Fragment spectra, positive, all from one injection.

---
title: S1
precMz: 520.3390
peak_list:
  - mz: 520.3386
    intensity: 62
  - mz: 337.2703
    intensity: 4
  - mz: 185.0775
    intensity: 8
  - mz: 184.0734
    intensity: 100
Likely the lipid LPC 18:2 (C26H50NO7P, [M+H]+). (p = 0.80). RT 5.9 min.
Fragment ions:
  m/z 184.0734 C5H15NO4P+
  m/z 520.3386 precursor

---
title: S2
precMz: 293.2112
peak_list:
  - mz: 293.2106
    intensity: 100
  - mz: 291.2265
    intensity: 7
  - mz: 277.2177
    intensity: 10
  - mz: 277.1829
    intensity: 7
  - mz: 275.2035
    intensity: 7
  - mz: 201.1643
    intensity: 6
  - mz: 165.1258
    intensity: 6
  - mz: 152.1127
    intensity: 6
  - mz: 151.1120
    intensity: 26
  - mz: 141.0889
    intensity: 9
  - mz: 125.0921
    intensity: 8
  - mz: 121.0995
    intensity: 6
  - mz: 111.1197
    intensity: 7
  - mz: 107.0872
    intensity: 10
Composition C18H29O3+; not identified further. RT 6.0 min.

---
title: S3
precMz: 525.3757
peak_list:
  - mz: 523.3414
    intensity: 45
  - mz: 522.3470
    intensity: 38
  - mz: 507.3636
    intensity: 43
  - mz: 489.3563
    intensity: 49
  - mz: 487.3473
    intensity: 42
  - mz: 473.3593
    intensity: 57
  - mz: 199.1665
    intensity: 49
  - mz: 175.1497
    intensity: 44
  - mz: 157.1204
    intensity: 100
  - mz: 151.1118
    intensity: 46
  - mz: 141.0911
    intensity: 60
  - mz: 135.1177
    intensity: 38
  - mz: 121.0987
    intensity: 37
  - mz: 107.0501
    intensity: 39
Losses from the precursor: H2O to 507.3636, 2 H2O to 489.3563. By mass alone: 135.1177 C10H15+, 107.0501 C7H7O+. RT 6.0 min.

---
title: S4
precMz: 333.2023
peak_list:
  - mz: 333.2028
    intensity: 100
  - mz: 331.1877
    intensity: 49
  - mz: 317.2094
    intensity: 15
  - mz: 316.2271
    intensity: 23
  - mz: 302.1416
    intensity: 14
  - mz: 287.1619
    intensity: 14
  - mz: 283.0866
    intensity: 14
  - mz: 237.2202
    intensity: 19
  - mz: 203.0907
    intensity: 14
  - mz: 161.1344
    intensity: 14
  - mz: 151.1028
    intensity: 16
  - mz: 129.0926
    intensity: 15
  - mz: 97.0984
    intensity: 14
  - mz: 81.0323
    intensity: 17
Ion formula probably C18H30NaO4+. Another ion of the same compound would help confirm this. Much of the strong signal is not assigned to this ion. RT 6.1 min.

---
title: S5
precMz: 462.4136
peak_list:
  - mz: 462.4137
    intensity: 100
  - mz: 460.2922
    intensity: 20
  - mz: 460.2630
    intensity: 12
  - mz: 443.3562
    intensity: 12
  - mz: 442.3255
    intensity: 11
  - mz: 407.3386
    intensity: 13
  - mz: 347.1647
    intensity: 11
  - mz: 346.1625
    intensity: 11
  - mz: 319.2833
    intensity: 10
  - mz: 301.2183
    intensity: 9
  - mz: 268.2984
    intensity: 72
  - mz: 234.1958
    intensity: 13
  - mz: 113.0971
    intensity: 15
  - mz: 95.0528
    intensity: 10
By mass alone: 113.0971 C7H13O+. Candidate ion formulas, none certain: C26H56NO5+ (score 0.08, explains 30%). RT 6.3 min.

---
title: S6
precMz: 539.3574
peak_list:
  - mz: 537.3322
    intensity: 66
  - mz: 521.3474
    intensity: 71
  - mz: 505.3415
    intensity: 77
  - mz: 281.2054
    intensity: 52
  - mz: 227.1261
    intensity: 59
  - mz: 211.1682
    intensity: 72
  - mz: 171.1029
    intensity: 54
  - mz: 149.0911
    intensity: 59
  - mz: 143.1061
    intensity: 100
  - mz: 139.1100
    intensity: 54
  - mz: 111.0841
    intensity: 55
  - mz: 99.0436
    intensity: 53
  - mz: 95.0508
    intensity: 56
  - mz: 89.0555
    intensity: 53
Ion formula probably C30H51O8+. Much of the strong signal is not assigned to this ion. RT 6.3 min.

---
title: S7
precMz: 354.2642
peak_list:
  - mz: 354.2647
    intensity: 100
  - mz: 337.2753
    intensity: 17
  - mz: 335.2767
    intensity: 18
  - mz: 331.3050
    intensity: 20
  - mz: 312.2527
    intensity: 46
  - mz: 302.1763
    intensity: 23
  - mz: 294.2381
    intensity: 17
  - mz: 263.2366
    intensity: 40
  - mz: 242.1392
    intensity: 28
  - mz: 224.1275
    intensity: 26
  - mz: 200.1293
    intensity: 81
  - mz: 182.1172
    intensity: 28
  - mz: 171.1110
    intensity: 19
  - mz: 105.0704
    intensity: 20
Composition C20H36NO4+; not identified further. RT 6.3 min.

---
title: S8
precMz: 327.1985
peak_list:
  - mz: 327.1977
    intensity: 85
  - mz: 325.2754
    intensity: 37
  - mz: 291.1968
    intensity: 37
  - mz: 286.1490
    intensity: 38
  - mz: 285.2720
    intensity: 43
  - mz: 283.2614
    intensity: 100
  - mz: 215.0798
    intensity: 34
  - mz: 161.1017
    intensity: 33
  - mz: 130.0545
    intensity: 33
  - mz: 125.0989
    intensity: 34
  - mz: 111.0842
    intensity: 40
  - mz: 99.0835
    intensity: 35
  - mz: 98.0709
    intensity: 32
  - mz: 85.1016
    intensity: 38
By mass alone: 85.1016 C6H13+. RT 6.4 min.

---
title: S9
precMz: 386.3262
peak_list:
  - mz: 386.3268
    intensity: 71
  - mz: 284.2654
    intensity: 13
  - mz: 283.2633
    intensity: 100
Ion formula probably C22H44NO4+. A better scan would help confirm this. (p = 0.80). RT 6.5 min.
Fragment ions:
  m/z 283.2633 C18H35O2+
  m/z 386.3268 precursor

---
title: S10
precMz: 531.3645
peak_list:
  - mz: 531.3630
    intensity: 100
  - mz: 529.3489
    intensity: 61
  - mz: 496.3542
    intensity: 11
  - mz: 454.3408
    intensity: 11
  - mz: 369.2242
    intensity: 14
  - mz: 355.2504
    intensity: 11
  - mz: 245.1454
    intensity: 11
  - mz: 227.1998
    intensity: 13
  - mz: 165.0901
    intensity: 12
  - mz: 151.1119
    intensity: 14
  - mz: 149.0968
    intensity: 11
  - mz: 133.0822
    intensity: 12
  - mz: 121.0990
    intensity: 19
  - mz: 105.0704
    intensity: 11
By mass alone: 149.0968 C10H13O+, 105.0704 C8H9+. RT 6.6 min.

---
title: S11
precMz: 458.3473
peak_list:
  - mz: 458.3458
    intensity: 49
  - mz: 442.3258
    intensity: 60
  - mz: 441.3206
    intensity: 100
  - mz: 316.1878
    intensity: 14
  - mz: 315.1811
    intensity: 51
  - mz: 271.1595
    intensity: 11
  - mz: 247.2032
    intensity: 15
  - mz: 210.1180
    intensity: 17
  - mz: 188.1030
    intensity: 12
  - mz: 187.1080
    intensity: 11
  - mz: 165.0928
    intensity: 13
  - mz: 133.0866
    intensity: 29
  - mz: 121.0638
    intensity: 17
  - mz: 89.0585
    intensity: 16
Ion formula probably C25H48NO6+. Another ion of the same compound would help confirm this. (p = 0.72). RT 6.8 min.
Fragment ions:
  m/z 121.0638 C8H9O+
  m/z 315.1811 C16H27O6+
  m/z 441.3206 C25H45O6+ loss of NH3
  m/z 458.3458 precursor

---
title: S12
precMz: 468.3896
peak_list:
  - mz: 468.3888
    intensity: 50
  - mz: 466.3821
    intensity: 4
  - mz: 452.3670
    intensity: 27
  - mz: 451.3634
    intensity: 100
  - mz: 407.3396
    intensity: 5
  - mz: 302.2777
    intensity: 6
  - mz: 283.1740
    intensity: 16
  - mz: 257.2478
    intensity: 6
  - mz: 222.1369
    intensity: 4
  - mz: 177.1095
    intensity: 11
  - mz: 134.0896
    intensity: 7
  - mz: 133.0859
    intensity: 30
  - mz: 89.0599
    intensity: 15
Tentatively Hexaethylene glycol monododecyl ether, CCCCCCCCCCCCOCCOCCOCCOCCOCCOCCO or a related isomer (C24H50O7, [M+NH4]+). Likely class: Organooxygen compounds. (p = 0.67). RT 7.0 min.
Fragment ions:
  m/z 257.2478 C16H33O2+
  m/z 283.1740 C12H27O7+
  m/z 407.3396 C22H47O6+ loss of C2H7NO
  m/z 451.3634 C24H51O7+ loss of NH3
  m/z 468.3888 precursor
Ranked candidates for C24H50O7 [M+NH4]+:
  Hexaethylene glycol monododecyl ether, CCCCCCCCCCCCOCCOCCOCCOCCOCCOCCO: 0.67
  other: 0.33

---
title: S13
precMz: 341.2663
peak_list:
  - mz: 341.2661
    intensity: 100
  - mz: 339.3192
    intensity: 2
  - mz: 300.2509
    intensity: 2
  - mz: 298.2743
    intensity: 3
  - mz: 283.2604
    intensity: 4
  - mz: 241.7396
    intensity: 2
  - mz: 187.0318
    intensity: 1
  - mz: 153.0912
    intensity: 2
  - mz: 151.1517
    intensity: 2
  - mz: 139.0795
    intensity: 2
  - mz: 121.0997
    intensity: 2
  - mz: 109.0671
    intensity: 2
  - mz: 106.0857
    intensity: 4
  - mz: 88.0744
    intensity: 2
Composition C18H38NaO4+; not identified further. Another ion of the same compound would help confirm this. RT 7.0 min.

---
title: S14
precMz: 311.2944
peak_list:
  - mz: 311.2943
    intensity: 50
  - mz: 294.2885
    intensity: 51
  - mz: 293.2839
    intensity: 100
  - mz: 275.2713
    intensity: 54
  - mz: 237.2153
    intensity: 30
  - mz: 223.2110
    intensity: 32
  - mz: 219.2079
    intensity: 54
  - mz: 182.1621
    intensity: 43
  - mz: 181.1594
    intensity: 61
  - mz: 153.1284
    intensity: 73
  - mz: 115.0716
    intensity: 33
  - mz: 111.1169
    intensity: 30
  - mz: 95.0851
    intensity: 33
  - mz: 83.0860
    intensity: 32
Composition C20H39O2+; not identified further. RT 7.4 min.

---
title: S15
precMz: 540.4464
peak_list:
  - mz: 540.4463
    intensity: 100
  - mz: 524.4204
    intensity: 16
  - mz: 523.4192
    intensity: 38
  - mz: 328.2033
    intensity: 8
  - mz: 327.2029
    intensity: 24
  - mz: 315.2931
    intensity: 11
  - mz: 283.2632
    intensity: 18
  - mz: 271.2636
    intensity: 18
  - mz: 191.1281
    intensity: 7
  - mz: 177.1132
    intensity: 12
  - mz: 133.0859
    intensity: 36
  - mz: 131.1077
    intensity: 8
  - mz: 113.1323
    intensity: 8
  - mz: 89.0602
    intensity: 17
Ion C28H62NO8+, likely [M+NH4]+ of C28H58O8; structure open. Likely class: Organooxygen compounds. (p = 0.74). RT 7.5 min.
Fragment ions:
  m/z 113.1323 C8H17+
  m/z 131.1077 C7H15O2+
  m/z 191.1281 C9H19O4+
  m/z 271.2636 C17H35O2+
  m/z 283.2632 C18H35O2+
  m/z 327.2029 C14H31O8+
  m/z 523.4192 C28H59O8+ loss of NH3
  m/z 540.4463 precursor
Ranked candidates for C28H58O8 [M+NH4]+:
  CCCCCCCCCCCCCCOCCOCCOCCOCCOCCOCCOCCO: 0.38
  other: 0.62

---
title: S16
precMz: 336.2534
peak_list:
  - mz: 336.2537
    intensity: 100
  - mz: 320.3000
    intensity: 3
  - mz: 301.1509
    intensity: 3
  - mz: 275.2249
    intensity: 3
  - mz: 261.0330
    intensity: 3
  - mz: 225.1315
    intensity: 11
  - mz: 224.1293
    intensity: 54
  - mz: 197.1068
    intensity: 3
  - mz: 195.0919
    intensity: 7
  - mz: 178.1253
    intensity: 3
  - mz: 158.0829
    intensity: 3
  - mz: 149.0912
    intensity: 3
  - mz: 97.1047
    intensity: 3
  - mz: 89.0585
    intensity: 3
Ion C20H34NO3+, likely [M+H]+ of C20H33NO3; structure open. (p = 0.80). RT 7.6 min.
Fragment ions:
  m/z 224.1293 C12H18NO3+
  m/z 336.2537 precursor

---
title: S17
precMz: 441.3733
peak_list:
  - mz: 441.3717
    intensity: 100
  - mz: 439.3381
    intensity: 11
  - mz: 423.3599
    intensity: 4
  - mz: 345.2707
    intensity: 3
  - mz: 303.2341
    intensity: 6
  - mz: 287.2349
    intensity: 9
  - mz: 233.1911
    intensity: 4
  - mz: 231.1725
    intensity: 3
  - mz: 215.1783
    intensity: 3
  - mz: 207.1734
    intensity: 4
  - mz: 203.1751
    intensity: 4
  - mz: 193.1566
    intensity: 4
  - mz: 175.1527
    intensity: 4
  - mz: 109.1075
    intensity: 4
Composition C30H49O2+; not identified further. RT 8.5 min.

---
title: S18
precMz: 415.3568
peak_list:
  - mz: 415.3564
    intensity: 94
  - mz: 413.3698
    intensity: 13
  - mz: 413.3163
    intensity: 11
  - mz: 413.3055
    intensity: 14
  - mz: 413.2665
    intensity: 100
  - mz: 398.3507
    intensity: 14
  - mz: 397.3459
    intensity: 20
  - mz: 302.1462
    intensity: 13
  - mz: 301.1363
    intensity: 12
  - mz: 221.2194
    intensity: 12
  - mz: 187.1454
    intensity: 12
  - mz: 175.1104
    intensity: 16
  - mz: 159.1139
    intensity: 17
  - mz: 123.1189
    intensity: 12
Ion formula probably C28H47O2+. RT 8.7 min.

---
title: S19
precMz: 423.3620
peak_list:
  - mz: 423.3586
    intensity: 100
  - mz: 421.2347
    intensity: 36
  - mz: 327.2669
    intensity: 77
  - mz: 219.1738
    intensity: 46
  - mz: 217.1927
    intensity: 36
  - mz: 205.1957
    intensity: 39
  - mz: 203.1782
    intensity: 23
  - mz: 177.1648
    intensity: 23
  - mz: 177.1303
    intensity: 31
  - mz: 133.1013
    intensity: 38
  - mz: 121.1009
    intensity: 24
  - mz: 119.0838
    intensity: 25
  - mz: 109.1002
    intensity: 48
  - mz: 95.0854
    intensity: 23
Ion formula probably C30H47O+. (p = 0.88). RT 8.8 min.
Fragment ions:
  m/z 95.0854 C7H11+
  m/z 109.1002 C8H13+
  m/z 121.1009 C9H13+
  m/z 133.1013 C10H13+
  m/z 177.1648 C13H21+
  m/z 203.1782 C15H23+
  m/z 205.1957 C15H25+
  m/z 219.1738 C15H23O+
  m/z 327.2669 C23H35O+ loss of C7H12
  m/z 423.3586 precursor

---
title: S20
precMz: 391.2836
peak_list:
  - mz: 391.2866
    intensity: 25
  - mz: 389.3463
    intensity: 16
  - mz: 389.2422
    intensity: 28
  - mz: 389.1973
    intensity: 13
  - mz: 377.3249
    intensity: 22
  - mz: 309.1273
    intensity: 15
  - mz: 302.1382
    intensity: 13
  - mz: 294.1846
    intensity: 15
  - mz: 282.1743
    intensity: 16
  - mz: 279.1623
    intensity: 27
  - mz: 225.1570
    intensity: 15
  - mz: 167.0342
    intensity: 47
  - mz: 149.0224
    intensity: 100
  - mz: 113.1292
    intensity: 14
Ion C24H39O4+, likely [M+H]+ of C24H38O4; structure open. Much of the strong signal is not assigned to this ion. RT 8.8 min.

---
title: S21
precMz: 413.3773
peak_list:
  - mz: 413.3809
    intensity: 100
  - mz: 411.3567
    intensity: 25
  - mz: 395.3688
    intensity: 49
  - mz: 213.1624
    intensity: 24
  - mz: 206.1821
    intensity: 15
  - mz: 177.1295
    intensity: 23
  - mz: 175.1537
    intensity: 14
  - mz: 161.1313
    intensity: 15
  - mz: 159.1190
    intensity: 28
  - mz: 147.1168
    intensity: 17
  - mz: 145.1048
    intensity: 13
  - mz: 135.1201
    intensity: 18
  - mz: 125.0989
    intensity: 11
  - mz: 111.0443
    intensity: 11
Composition C29H49O+; not identified further. RT 8.9 min.

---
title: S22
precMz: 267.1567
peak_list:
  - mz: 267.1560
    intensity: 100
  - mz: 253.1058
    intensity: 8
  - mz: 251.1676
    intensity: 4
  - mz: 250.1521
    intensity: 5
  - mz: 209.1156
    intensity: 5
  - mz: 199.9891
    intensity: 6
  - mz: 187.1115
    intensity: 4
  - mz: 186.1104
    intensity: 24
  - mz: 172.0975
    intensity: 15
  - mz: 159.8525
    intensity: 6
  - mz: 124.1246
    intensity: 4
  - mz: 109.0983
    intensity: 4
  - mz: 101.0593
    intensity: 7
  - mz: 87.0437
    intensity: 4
By mass alone: 87.0437 C4H7O2+. RT 8.9 min.

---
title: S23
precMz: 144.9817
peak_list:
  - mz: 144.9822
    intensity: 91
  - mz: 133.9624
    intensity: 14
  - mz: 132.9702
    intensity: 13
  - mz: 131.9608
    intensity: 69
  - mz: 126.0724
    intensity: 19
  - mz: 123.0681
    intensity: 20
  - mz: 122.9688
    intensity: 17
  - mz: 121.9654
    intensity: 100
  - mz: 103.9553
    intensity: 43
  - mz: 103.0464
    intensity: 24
Likely inorganic or metal-containing ion. (p = 0.80). RT 9.1 min.

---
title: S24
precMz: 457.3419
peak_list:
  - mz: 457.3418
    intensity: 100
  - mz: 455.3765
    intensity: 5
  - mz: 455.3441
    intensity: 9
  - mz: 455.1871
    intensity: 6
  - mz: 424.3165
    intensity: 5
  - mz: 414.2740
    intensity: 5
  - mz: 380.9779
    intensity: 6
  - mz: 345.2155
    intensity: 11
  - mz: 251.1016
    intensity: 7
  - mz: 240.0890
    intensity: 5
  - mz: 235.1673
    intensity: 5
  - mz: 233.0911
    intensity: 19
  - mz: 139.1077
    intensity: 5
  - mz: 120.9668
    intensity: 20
Ion formula probably C24H51NaO4P+. RT 9.3 min.

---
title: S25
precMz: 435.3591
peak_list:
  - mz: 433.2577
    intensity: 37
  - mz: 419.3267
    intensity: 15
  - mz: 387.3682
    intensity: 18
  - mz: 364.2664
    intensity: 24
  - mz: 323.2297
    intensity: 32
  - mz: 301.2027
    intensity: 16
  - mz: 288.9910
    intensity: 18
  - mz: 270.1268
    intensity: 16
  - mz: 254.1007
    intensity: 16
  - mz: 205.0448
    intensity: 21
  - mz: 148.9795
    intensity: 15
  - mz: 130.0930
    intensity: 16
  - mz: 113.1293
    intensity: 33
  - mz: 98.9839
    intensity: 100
Ion formula probably C24H52O4P+. Much of the strong signal is not assigned to this ion. RT 9.3 min.

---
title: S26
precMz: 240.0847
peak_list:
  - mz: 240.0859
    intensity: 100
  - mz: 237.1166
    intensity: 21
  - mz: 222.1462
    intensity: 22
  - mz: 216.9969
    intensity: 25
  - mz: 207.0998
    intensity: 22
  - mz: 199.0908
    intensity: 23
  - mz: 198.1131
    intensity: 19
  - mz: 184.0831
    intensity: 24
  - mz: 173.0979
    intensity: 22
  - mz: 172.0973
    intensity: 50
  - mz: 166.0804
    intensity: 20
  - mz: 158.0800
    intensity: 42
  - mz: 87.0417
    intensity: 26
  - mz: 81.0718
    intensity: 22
Ion formula probably C9H15NNaO5+. Another ion of the same compound would help confirm this. RT 9.4 min.

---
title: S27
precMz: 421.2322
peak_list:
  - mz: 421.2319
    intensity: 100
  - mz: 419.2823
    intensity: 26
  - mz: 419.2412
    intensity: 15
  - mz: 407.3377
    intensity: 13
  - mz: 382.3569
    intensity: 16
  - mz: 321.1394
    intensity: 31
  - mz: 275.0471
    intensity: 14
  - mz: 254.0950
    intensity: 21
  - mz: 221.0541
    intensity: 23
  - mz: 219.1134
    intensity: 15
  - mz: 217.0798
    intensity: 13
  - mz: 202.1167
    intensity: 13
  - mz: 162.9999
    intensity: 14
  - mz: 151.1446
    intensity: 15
Ion formula probably C18H39NaO7P+. RT 9.5 min.

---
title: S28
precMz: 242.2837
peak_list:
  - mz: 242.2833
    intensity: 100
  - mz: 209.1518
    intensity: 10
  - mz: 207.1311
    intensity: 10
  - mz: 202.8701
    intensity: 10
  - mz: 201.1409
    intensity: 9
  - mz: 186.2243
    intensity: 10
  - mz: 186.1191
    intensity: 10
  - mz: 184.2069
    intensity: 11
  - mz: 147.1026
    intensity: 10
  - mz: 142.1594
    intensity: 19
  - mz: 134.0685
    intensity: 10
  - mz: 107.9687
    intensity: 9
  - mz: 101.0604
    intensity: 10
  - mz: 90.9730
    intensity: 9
Composition C16H36N+; not identified further. RT 9.7 min.

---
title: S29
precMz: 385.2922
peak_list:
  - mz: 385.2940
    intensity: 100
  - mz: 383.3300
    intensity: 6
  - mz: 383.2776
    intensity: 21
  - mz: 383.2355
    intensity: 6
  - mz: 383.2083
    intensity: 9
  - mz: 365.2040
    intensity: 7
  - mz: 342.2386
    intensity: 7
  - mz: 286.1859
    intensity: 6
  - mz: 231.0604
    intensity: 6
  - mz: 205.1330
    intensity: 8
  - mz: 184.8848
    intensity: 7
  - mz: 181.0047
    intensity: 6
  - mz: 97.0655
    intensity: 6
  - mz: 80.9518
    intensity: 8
By mass alone: 97.0655 C6H9O+. RT 9.8 min.

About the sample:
Source: Homo sapiens
Instrument: maXis
Study design: MS/MS data were collected from the skin of people living in towns and from surfaces in their homes (walls and floors of living room, bedroom, kitchen and bathroom). The study looks at how urbanization and house features shape the chemistry of skin and the built environment.
Sample: material: house wall surface swab
Data set: Amazon urbanization skin and environmental samples
